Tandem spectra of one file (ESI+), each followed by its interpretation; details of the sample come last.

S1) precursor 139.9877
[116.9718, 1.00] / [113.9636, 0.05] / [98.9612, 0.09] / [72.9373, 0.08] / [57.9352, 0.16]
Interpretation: Likely inorganic or metal-containing ion. Confidence 0.80. It comes off at 2.9 min.

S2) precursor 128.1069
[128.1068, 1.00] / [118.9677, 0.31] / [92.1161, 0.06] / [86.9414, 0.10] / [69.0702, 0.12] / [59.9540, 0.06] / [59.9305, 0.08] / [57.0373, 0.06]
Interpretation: Ion formula C7H14NO+; adduct and structure open. It comes off at 3.2 min.

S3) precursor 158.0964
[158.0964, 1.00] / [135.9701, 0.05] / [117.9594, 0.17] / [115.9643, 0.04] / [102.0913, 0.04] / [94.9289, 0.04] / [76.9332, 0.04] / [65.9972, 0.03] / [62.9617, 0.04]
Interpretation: Likely inorganic or metal-containing ion. Confidence 0.80. It comes off at 3.0 min.

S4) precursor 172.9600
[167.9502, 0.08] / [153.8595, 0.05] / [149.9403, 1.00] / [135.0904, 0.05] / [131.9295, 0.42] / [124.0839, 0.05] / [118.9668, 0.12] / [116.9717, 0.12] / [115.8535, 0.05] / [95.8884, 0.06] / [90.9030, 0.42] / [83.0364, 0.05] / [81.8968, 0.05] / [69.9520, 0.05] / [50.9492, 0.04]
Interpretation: Likely inorganic or metal-containing ion. Confidence 0.80. It comes off at 3.1 min.

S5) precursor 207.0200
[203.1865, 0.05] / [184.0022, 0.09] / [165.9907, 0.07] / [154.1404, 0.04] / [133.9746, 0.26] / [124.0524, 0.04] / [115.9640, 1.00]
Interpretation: Likely inorganic or metal-containing ion. This scan alone may not settle the call. Confidence 0.78. It comes off at 3.3 min.

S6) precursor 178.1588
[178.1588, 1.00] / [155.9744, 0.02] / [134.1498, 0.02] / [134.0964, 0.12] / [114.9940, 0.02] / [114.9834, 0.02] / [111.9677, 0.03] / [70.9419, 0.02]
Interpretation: Ion C12H20N+, likely [M+H]+ of C12H19N; structure open. It comes off at 2.9 min.

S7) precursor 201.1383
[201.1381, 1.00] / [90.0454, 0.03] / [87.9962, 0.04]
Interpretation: Ion formula C13H17N2+; adduct and structure open. This scan alone may not settle the call. It comes off at 3.0 min.

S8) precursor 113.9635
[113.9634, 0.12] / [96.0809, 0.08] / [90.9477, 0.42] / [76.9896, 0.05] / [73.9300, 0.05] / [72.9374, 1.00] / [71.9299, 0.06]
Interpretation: Likely iron adduct ion: FeC2H4NO+. Confidence 0.97. It comes off at 2.9 min.

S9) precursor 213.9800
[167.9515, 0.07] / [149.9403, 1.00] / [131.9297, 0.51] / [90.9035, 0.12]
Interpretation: Likely inorganic or metal-containing ion. Confidence 0.80. It comes off at 3.1 min.

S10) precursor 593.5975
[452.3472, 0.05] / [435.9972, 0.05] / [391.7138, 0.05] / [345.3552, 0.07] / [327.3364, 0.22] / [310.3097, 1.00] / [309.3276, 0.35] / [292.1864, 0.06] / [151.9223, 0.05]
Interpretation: Tentatively CCCCCCCCCCCCCCCCCC(=O)NCCNC(=O)CCCCCCCCCCCCCCCCC or a related isomer (C38H76N2O2, [M+H]+). Confidence 0.52. It comes off at 3.2 min.
Peaks:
309.3276: C20H41N2+
310.3097: C20H40NO+
327.3364: C20H43N2O+
Possible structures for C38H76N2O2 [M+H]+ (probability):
CCCCCCCCCCCCCCCCCC(=O)NCCNC(=O)CCCCCCCCCCCCCCCCC (0.48)
something else (0.52)

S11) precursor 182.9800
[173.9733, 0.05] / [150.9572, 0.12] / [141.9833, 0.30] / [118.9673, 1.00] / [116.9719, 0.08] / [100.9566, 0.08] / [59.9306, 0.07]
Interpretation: Likely inorganic or metal-containing ion. Confidence 0.80. It comes off at 3.1 min.

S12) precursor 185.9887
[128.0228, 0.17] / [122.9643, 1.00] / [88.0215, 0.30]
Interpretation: Likely inorganic or metal-containing ion. This scan alone may not settle the call. Confidence 0.78. It comes off at 3.2 min.

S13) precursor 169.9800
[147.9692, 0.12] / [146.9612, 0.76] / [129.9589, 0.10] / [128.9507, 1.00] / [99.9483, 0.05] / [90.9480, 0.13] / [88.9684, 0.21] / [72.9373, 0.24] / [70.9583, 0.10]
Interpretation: Likely inorganic or metal-containing ion. Confidence 0.80. It comes off at 3.1 min.

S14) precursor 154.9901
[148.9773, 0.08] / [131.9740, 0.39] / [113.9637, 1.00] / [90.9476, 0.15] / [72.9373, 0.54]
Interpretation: Likely inorganic or metal-containing ion. Confidence 0.80. It comes off at 2.9 min.

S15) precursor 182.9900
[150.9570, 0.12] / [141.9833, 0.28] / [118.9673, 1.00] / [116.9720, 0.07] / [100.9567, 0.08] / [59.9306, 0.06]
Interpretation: Likely inorganic or metal-containing ion. Confidence 0.80. It comes off at 3.0 min.

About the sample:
MS platform: Q Exactive
Study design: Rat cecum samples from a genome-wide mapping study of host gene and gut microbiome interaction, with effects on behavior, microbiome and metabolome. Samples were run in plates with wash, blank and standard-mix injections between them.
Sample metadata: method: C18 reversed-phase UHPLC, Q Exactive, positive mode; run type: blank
Title: SEED - Rat Cecum
Repository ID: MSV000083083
